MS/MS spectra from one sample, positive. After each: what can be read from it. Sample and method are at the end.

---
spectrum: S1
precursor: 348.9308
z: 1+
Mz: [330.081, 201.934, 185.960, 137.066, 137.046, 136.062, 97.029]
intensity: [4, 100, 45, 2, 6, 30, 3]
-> Reads as inorganic or metal-containing ion. Confidence 0.80. It comes off at 16 s.

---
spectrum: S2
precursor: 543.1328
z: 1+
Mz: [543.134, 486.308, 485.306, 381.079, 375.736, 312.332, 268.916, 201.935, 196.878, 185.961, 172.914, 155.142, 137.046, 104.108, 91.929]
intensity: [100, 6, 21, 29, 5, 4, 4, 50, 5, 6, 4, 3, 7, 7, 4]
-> Ion formula C21H28NaO15+; adduct and structure open. This scan alone may not settle the call. It comes off at 15 s.

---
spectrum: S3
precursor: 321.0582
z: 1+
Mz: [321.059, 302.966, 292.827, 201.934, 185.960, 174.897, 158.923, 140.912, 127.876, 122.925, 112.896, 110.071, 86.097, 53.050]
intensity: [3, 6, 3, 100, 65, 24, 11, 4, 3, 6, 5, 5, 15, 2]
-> Reads as inorganic or metal-containing ion. Confidence 0.80. It comes off at 15 s.

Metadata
Source: Mus musculus
Mass spectrometer: Q Exactive
Material: esophagus
Extract: methanol-water (1:1)
Method: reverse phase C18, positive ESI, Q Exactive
Data set: ABX 3D Mouse Plates 1-16
